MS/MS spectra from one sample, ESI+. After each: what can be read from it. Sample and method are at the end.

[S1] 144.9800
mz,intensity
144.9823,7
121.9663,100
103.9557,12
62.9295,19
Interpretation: Reads as inorganic or metal-containing ion. A better scan would help confirm this. Eluted at 10.5 min.

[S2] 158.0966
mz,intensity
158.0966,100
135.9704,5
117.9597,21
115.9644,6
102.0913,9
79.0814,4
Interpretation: Reads as inorganic or metal-containing ion. A better scan would help confirm this. Eluted at 10.7 min.

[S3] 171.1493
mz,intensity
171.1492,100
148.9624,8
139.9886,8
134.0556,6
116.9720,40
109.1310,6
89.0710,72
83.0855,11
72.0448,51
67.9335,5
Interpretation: Tentatively 3-Cyclohexyl-1,1-dimethylurea, CN(C)C(=O)NC1CCCCC1 (C9H18N2O, [M+H]+). Eluted at 10.7 min.
Ranked candidates for C9H18N2O [M+H]+: 3-Cyclohexyl-1,1-dimethylurea, CN(C)C(=O)NC1CCCCC1, p=0.56 | something else, p=0.44
Annotated peaks: 72.0448 C3H6NO+ loss of C6H13N | 83.0855 C6H11+ loss of C3H8N2O | 89.0710 C3H9N2O+ loss of C6H10 | 171.1492 C9H19N2O+ (precursor)

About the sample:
Source: Mus musculus
Acquired on: Q Exactive
Preparation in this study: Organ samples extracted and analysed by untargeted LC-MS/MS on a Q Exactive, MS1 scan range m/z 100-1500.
Sex: female
Dataset: ABX 3D Mouse Plates 22-28
Keywords: 3DMouse
Accession: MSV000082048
